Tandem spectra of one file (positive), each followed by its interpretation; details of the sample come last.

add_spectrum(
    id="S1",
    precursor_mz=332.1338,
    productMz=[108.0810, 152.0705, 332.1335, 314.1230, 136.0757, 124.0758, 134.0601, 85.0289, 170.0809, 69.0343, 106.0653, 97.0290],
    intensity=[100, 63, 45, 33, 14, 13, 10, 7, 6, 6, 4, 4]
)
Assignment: Tentatively Pyridoxine + O-Hex, Cc1ncc(COC2OC(CO)C(O)C(O)C2O)c(CO)c1O or a related isomer (C14H21NO8, [M+H]+). Class: Pyridines and derivatives.
Peaks: 69.0343 C4H5O+; 85.0289 C4H5O2+; 97.0290 C5H5O2+; 106.0653 C7H8N+; 108.0810 C7H10N+; 124.0758 C7H10NO+; 134.0601 C8H8NO+; 136.0757 C8H10NO+; 152.0705 C8H10NO2+; 170.0809 C8H12NO3+; 314.1230 C14H20NO7+; 332.1335 C14H22NO8+ (precursor)
Ranked candidates for C14H21NO8 [M+H]+: 0.24 Pyridoxine + O-Hex, Cc1ncc(COC2OC(CO)C(O)C(O)C2O)c(CO)c1O; 0.06 Cc1ncc(COCC2OC(O)C(O)C(O)C2O)c(CO)c1O; 0.04 Cc1ncc(COC2(CO)OC(CO)C(O)C2O)c(CO)c1O; 0.66 not listed

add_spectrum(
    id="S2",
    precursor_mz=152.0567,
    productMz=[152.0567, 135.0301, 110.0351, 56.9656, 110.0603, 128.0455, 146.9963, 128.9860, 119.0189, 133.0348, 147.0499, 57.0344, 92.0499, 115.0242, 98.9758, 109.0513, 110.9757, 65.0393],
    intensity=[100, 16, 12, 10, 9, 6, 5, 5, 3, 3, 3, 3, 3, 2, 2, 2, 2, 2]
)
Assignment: Composition C5H6N5O+; not identified further.

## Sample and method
Acquired on: Q Exactive Orbitrap
